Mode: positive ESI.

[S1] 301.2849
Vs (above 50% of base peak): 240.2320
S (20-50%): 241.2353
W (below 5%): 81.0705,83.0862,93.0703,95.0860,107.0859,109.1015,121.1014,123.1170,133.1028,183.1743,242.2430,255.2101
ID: [M+H]+ of C17H36N2O2; probably lauramidopropyl dimethylamine oxide, CCCCCCCCCCCC(=O)NCCC[N+](C)(C)[O-] or a near isomer. Likely class: Fatty Acyls. Estimated probability 0.76. Retention time: 4.5 min.
Possible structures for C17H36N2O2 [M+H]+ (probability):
  lauramidopropyl dimethylamine oxide, CCCCCCCCCCCC(=O)NCCC[N+](C)(C)[O-]: 0.76
  none of these: 0.24
Peak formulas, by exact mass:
  240.2320 = C15H30NO+ loss of C2H7NO

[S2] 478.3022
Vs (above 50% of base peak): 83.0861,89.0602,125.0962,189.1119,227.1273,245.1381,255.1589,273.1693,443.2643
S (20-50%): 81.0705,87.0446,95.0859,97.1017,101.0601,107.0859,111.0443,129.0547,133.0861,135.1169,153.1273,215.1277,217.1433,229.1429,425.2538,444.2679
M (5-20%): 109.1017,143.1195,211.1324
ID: Tentative composition C23H44NO9+. Retention time: 4.5 min.
Peak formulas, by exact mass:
  81.0705 = C6H9+
  83.0861 = C6H11+
  87.0446 = C4H7O2+
  89.0602 = C4H9O2+
  95.0859 = C7H11+
  97.1017 = C7H13+
  101.0601 = C5H9O2+
  107.0859 = C8H11+
  109.1017 = C8H13+
  111.0443 = C6H7O2+
  125.0962 = C8H13O+
  129.0547 = C6H9O3+
  135.1169 = C10H15+
  153.1273 = C10H17O+
  189.1119 = C9H17O4+
  211.1324 = C12H19O3+
  215.1277 = C11H19O4+
  217.1433 = C11H21O4+
  227.1273 = C12H19O4+
  229.1429 = C12H21O4+
  245.1381 = C12H21O5+
  255.1589 = C14H23O4+
  273.1693 = C14H25O5+
  425.2538 = C23H37O7+ loss of 2 H2O + NH3
  443.2643 = C23H39O8+ loss of H2O + NH3

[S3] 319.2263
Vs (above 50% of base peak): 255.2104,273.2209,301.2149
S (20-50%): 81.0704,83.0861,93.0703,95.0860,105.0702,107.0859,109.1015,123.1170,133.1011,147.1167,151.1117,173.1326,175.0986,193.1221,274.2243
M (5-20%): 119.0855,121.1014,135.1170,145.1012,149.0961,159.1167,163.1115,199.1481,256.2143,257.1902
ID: Mass differences fit CH2O2 to 273.2209, CH2O2 + H2O to 255.2104. Fragments with one fitting formula: 173.1326 C13H17+, 159.1167 C12H15+, 151.1117 C10H15O+, 149.0961 C10H13O+, 147.1167 C11H15+, 145.1012 C11H13+, 135.1170 C10H15+, 123.1170 C9H15+, 121.1014 C9H13+, 119.0855 C9H11+, 109.1015 C8H13+, 107.0859 C8H11+, 105.0702 C8H9+, 95.0860 C7H11+, 93.0703 C7H9+, 83.0861 C6H11+, 81.0704 C6H9+. No formula scored well. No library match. Retention time: 4.5 min.

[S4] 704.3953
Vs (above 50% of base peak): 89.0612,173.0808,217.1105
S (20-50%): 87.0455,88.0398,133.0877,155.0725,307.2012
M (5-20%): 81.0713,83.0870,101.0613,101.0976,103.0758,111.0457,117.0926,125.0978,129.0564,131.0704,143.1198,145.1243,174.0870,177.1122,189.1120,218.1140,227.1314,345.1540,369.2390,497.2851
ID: Fragments with one fitting formula: 131.0704 C6H11O3+, 103.0758 C5H11O2+, 88.0398 C3H6NO2+. No formula scored well. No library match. Retention time: 4.5 min.

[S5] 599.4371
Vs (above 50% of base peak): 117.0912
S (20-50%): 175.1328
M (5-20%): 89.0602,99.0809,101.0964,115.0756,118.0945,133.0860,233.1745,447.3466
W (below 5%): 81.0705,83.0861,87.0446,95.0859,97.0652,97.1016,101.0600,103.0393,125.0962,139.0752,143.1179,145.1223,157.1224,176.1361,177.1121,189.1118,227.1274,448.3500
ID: [M+H]+ of C30H62O11; a weak lead is PPG (10), CC(O)COC(C)COC(C)COC(C)COC(C)COC(C)COC(C)COC(C)COC(C)COC(C)CO or something close to it. Estimated probability 0.58. Retention time: 4.5 min.
Possible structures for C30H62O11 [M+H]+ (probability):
  PPG (10), CC(O)COC(C)COC(C)COC(C)COC(C)COC(C)COC(C)COC(C)COC(C)COC(C)CO: 0.29
  none of these: 0.71
Peak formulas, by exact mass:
  87.0446 = C4H7O2+
  89.0602 = C4H9O2+
  99.0809 = C6H11O+
  101.0964 = C6H13O+
  115.0756 = C6H11O2+
  117.0912 = C6H13O2+
  175.1328 = C9H19O3+
  227.1274 = C12H19O4+
  233.1745 = C12H25O4+

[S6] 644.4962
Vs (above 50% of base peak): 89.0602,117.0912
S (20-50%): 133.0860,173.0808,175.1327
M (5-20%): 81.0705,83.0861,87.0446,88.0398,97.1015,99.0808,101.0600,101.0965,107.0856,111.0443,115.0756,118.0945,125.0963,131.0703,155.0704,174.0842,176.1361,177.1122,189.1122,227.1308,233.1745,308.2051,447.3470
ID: Fragments with one fitting formula: 155.0704 C8H11O3+, 131.0703 C6H11O3+, 125.0963 C8H13O+, 117.0912 C6H13O2+, 115.0756 C6H11O2+, 111.0443 C6H7O2+, 107.0856 C8H11+, 101.0965 C6H13O+, 101.0600 C5H9O2+, 99.0808 C6H11O+, 97.1015 C7H13+, 89.0602 C4H9O2+, 88.0398 C3H6NO2+, 87.0446 C4H7O2+, 83.0861 C6H11+, 81.0705 C6H9+. Often a marker: 89.0602 (polyethylene glycol unit); isomers are possible. No formula scored well. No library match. Retention time: 4.5 min.

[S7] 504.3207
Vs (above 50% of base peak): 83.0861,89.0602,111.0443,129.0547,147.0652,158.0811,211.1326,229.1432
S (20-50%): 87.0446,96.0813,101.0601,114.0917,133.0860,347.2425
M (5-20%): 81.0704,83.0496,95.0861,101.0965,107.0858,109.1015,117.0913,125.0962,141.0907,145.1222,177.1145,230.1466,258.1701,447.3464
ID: Fragments with one fitting formula: 129.0547 C6H9O3+, 125.0962 C8H13O+, 117.0913 C6H13O2+, 114.0917 C6H12NO+, 111.0443 C6H7O2+, 109.1015 C8H13+, 107.0858 C8H11+, 101.0965 C6H13O+, 101.0601 C5H9O2+, 96.0813 C6H10N+, 95.0861 C7H11+, 89.0602 C4H9O2+, 87.0446 C4H7O2+, 83.0861 C6H11+, 83.0496 C5H7O+, 81.0704 C6H9+. Often a marker: 89.0602 (polyethylene glycol unit); isomers are possible. No formula scored well. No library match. Retention time: 4.5 min.

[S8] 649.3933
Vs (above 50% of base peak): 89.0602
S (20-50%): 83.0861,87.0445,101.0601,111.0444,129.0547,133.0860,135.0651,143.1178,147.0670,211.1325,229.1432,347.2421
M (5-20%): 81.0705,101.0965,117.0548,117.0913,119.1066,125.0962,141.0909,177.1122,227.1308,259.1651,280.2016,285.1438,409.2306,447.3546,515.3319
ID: Tentative composition C36H57O10+. This ion alone may not settle the call. Estimated probability 0.64. Retention time: 4.5 min.
Peak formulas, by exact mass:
  81.0705 = C6H9+
  83.0861 = C6H11+
  87.0445 = C4H7O2+
  101.0601 = C5H9O2+
  101.0965 = C6H13O+
  111.0444 = C6H7O2+
  117.0548 = C5H9O3+
  117.0913 = C6H13O2+
  119.1066 = C6H15O2+
  125.0962 = C8H13O+
  129.0547 = C6H9O3+
  135.0651 = C5H11O4+
  141.0909 = C8H13O2+
  211.1325 = C12H19O3+
  229.1432 = C12H21O4+
  347.2421 = C18H35O6+

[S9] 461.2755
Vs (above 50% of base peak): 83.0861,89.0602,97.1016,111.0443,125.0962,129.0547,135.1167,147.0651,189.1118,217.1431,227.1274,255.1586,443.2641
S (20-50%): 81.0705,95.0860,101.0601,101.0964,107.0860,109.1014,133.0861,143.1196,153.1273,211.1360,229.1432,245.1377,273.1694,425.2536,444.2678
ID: Tentative composition C23H41O9+. Retention time: 4.5 min.
Peak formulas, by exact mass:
  81.0705 = C6H9+
  83.0861 = C6H11+
  89.0602 = C4H9O2+
  95.0860 = C7H11+
  97.1016 = C7H13+
  101.0601 = C5H9O2+
  101.0964 = C6H13O+
  107.0860 = C8H11+
  109.1014 = C8H13+
  111.0443 = C6H7O2+
  125.0962 = C8H13O+
  129.0547 = C6H9O3+
  135.1167 = C10H15+
  147.0651 = C6H11O4+
  153.1273 = C10H17O+
  189.1118 = C9H17O4+
  217.1431 = C11H21O4+
  227.1274 = C12H19O4+
  229.1432 = C12H21O4+
  245.1377 = C12H21O5+
  255.1586 = C14H23O4+
  273.1694 = C14H25O5+
  425.2536 = C23H37O7+ loss of 2 H2O
  443.2641 = C23H39O8+ loss of H2O

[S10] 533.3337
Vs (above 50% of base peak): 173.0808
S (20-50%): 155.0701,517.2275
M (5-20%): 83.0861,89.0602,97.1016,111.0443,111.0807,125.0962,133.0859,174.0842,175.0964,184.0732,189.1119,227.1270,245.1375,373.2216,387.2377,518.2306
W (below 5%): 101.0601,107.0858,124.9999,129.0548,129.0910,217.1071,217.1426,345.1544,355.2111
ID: Tentative composition C27H49O10+. Retention time: 4.5 min.
Peak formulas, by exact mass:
  83.0861 = C6H11+
  89.0602 = C4H9O2+
  97.1016 = C7H13+
  101.0601 = C5H9O2+
  107.0858 = C8H11+
  111.0443 = C6H7O2+
  111.0807 = C7H11O+
  125.0962 = C8H13O+
  129.0548 = C6H9O3+
  129.0910 = C7H13O2+
  155.0701 = C8H11O3+
  173.0808 = C8H13O4+
  175.0964 = C8H15O4+
  189.1119 = C9H17O4+
  217.1071 = C10H17O5+
  345.1544 = C16H25O8+
  355.2111 = C19H31O6+
  373.2216 = C19H33O7+
  387.2377 = C20H35O7+

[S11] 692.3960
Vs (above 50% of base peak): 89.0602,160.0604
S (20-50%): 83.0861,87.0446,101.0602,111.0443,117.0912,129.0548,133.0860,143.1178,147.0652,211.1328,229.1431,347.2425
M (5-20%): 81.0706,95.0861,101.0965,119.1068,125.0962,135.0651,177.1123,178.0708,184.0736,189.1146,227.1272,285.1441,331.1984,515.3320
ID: Fragments with one fitting formula: 129.0548 C6H9O3+, 125.0962 C8H13O+, 119.1068 C6H15O2+, 117.0912 C6H13O2+, 111.0443 C6H7O2+, 101.0965 C6H13O+, 101.0602 C5H9O2+, 95.0861 C7H11+, 89.0602 C4H9O2+, 87.0446 C4H7O2+, 83.0861 C6H11+, 81.0706 C6H9+. Often a marker: 89.0602 (polyethylene glycol unit); isomers are possible. No formula scored well. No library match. Retention time: 4.5 min.

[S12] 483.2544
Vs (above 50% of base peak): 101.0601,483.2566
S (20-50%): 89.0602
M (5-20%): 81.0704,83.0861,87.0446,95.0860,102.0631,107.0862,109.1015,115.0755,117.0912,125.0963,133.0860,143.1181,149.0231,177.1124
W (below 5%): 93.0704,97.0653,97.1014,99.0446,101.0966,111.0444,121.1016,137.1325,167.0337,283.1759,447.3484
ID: Tentative formulas, best first: C20H39N2O11+ (96% of fragment height). Under C20H39N2O11+: assigned ions: 283.1759 C12H27O7+, 177.1124 C8H17O4+, 167.0337 C8H7O4+, 149.0231 C8H5O3+, 143.1181 C7H15N2O+, 125.0963 C8H13O+, 117.0912 C6H13O2+, 115.0755 C6H11O2+, 109.1015 C8H13+, 107.0862 C8H11+, 101.0966 C6H13O+, 101.0601 C5H9O2+, 99.0446 C5H7O2+, 95.0860 C7H11+, 89.0602 C4H9O2+, 87.0446 C4H7O2+, 83.0861 C6H11+, 81.0704 C6H9+. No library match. Retention time: 4.5 min.

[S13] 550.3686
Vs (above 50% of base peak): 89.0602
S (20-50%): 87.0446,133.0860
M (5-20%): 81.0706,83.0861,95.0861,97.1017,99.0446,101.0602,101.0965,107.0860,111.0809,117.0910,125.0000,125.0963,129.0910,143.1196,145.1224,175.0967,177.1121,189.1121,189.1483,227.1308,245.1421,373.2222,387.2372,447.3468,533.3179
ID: Fragments with one fitting formula: 145.1224 C8H17O2+, 129.0910 C7H13O2+, 125.0963 C8H13O+, 117.0910 C6H13O2+, 111.0809 C7H11O+, 107.0860 C8H11+, 101.0965 C6H13O+, 101.0602 C5H9O2+, 99.0446 C5H7O2+, 97.1017 C7H13+, 95.0861 C7H11+, 89.0602 C4H9O2+, 87.0446 C4H7O2+, 83.0861 C6H11+, 81.0706 C6H9+. Often a marker: 89.0602 (polyethylene glycol unit); isomers are possible. No formula scored well. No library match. Retention time: 4.5 min.

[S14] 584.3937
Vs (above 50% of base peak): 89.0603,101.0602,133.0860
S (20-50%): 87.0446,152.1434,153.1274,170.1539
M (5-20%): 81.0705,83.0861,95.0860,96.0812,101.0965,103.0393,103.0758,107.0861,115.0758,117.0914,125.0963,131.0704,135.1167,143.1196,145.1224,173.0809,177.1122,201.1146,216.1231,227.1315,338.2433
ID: Fragments with one fitting formula: 153.1274 C10H17O+, 152.1434 C10H18N+, 145.1224 C8H17O2+, 135.1167 C10H15+, 131.0704 C6H11O3+, 125.0963 C8H13O+, 117.0914 C6H13O2+, 115.0758 C6H11O2+, 107.0861 C8H11+, 103.0758 C5H11O2+, 103.0393 C4H7O3+, 101.0965 C6H13O+, 101.0602 C5H9O2+, 96.0812 C6H10N+, 95.0860 C7H11+, 89.0603 C4H9O2+, 87.0446 C4H7O2+, 83.0861 C6H11+, 81.0705 C6H9+. Often a marker: 89.0603 (polyethylene glycol unit); isomers are possible. No formula scored well. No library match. Retention time: 4.5 min.

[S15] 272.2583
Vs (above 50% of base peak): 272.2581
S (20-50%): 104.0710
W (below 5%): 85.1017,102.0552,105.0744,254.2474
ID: [M+H]+ of C16H33NO2; probably 2-(Dodecyldimethylammonio)acetate, CCCCCCCCCCCC[N+](C)(C)CC(=O)[O-] or a near isomer. Likely class: Carboxylic acids and derivatives. Estimated probability 0.79. Retention time: 4.5 min.
Possible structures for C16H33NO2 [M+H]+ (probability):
  2-(Dodecyldimethylammonio)acetate, CCCCCCCCCCCC[N+](C)(C)CC(=O)[O-]: 0.79
  none of these: 0.21
Peak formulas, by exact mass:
  85.1017 = C6H13+
  104.0710 = C4H10NO2+
  272.2581 = precursor

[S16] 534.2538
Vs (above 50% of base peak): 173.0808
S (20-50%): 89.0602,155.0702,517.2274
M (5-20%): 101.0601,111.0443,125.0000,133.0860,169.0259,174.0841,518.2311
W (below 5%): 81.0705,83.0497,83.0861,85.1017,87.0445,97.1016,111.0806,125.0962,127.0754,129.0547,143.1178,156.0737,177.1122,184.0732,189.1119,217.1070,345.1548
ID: Ion C24H40NO12+, likely [M+NH4]+ of C24H36O12; structure open. Estimated probability 0.88. Retention time: 4.6 min.
Possible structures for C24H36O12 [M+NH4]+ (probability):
  O=C1CCCCC(=O)OCCOC(=O)CCCCC(=O)OCCOC(=O)CCCCC(=O)OCCO1 (in silico): 0.22
  none of these: 0.78
Peak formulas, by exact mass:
  83.0497 = C5H7O+
  83.0861 = C6H11+
  89.0602 = C4H9O2+
  101.0601 = C5H9O2+
  111.0443 = C6H7O2+
  125.0962 = C8H13O+
  155.0702 = C8H11O3+
  173.0808 = C8H13O4+
  217.1070 = C10H17O5+
  517.2274 = C24H37O12+ loss of NH3

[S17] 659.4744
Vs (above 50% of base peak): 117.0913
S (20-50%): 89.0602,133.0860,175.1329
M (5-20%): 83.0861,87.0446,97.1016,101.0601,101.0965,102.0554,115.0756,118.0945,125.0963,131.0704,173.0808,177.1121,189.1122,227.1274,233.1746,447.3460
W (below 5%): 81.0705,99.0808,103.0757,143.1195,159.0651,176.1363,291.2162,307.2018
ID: Fragments with one fitting formula: 131.0704 C6H11O3+, 125.0963 C8H13O+, 117.0913 C6H13O2+, 115.0756 C6H11O2+, 102.0554 C4H8NO2+, 101.0965 C6H13O+, 101.0601 C5H9O2+, 97.1016 C7H13+, 89.0602 C4H9O2+, 87.0446 C4H7O2+, 83.0861 C6H11+. Often a marker: 89.0602 (polyethylene glycol unit); isomers are possible. No formula scored well. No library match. Retention time: 4.6 min.

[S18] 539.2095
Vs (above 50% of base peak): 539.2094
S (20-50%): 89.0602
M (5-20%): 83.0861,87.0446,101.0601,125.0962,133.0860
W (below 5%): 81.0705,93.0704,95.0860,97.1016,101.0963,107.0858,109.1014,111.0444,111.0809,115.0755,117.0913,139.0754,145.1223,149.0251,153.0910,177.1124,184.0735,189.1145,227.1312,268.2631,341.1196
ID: Ion C24H36NaO12+, likely [M+Na]+ of C24H36O12; structure open. This ion alone may not settle the call. Estimated probability 0.75. Retention time: 4.6 min.
Peak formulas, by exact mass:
  81.0705 = C6H9+
  83.0861 = C6H11+
  87.0446 = C4H7O2+
  89.0602 = C4H9O2+
  93.0704 = C7H9+
  95.0860 = C7H11+
  97.1016 = C7H13+
  101.0601 = C5H9O2+
  101.0963 = C6H13O+
  107.0858 = C8H11+
  109.1014 = C8H13+
  111.0444 = C6H7O2+
  111.0809 = C7H11O+
  115.0755 = C6H11O2+
  117.0913 = C6H13O2+
  125.0962 = C8H13O+
  139.0754 = C8H11O2+
  145.1223 = C8H17O2+
  153.0910 = C9H13O2+
  177.1124 = C8H17O4+
  184.0735 = C9H12O4+•
  539.2094 = precursor

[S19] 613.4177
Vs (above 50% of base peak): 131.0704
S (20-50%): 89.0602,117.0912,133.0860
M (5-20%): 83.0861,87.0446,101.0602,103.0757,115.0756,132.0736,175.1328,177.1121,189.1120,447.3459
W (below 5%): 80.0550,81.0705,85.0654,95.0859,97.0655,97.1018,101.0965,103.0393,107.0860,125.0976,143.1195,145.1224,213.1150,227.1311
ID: Fragments with one fitting formula: 131.0704 C6H11O3+, 117.0912 C6H13O2+, 115.0756 C6H11O2+, 103.0757 C5H11O2+, 101.0602 C5H9O2+, 89.0602 C4H9O2+, 87.0446 C4H7O2+, 83.0861 C6H11+. Often a marker: 89.0602 (polyethylene glycol unit); isomers are possible. No formula scored well. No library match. Retention time: 4.6 min.

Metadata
Listed for the study as a whole: Homo sapiens, environmental samples
Instrument: Orbitrap (Q-Exactive)
Preparation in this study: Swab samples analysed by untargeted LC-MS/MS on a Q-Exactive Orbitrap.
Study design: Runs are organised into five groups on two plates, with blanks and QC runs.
Sample: material: swab
Accession: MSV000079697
